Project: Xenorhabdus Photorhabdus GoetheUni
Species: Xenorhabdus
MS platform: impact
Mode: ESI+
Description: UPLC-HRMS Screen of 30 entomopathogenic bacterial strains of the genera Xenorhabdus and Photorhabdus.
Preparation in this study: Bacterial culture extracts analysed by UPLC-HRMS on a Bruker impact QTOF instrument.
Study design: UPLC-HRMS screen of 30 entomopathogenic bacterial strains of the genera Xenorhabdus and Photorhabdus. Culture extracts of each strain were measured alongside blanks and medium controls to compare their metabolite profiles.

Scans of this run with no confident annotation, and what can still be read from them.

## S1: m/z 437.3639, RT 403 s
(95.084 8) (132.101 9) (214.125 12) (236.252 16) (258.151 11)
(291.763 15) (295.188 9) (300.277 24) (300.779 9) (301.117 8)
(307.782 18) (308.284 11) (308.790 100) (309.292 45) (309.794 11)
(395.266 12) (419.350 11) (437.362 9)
Neutral losses: H2O to 419.350.

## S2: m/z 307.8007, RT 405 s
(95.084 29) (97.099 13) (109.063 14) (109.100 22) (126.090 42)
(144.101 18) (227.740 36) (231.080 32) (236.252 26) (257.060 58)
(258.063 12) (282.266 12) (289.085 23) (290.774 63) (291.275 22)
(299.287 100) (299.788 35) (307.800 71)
Neutral losses: NH3 to 290.774. Small ions: 97.099 C7H13+.

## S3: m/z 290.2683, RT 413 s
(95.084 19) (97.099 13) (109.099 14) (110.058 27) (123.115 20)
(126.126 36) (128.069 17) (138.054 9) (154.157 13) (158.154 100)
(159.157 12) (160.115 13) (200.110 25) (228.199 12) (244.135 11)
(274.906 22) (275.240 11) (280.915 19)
Ion formula probably C16H36NO3+. Estimated probability 0.66.
Fragment ions: m/z 95.084 C7H11+; m/z 97.099 C7H13+; m/z 109.099 C8H13+; m/z 123.115 C9H15+; m/z 126.126 C8H16N+; m/z 154.157 C10H20N+; m/z 158.154 C9H20NO+

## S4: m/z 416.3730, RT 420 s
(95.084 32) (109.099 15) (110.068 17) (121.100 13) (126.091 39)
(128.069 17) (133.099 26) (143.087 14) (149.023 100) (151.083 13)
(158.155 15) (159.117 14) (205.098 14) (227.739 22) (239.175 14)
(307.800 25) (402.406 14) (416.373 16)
Unknown.

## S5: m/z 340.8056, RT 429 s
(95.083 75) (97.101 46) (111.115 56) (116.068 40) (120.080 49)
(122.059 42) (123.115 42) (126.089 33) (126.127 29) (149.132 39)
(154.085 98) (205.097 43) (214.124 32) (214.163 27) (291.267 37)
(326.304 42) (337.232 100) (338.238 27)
Small ions: 126.127 C8H16N+, 116.068 C5H10NO2+, 111.115 C8H15+, 97.101 C7H13+.

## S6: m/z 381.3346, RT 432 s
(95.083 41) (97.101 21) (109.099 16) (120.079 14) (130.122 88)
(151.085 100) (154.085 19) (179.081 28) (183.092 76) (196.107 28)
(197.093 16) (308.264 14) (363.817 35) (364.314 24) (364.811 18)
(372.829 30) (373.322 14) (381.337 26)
Small ions: 97.101 C7H13+.

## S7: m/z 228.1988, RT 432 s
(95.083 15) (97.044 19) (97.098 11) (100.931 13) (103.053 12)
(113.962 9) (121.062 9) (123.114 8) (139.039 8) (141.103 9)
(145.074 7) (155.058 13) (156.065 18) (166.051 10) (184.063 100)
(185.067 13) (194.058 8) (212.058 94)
Unassigned.

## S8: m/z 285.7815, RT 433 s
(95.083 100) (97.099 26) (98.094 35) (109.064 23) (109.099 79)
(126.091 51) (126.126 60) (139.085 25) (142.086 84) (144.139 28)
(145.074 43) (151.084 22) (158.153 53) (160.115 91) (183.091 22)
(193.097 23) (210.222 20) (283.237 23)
Unassigned.

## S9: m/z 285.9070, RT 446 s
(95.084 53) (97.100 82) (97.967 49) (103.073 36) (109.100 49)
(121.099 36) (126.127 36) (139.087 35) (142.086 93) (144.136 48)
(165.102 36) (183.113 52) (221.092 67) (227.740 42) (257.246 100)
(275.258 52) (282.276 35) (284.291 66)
Unassigned.

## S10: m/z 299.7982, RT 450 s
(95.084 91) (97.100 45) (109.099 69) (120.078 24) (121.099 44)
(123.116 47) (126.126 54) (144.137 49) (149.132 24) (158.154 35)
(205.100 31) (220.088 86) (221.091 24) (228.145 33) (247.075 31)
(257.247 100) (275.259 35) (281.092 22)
Small ions: 97.100 C7H13+.

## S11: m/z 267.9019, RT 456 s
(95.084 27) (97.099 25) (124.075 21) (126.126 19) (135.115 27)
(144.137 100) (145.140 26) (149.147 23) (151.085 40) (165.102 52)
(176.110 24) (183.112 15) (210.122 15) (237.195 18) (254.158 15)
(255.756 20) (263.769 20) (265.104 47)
Not annotated.

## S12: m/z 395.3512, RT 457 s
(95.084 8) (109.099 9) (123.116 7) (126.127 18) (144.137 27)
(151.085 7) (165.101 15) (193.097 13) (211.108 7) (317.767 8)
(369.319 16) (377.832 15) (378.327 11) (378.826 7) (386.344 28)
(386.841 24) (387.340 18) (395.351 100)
Small ions: 126.127 C8H16N+.

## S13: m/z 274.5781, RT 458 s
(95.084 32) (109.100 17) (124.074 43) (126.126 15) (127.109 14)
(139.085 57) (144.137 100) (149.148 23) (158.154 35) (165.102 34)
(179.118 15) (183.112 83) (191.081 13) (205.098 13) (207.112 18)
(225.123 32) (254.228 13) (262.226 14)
No confident match or formula.

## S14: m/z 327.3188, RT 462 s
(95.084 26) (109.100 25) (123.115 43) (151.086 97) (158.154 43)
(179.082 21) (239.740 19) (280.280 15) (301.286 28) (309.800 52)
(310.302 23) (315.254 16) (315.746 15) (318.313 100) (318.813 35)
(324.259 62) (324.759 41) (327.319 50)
Not annotated.

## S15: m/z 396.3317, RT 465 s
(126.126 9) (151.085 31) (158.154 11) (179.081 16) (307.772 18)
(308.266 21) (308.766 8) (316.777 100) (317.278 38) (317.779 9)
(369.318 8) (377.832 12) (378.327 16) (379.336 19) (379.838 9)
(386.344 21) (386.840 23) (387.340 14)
Small ions: 158.154 C9H20NO+, 126.126 C8H16N+.
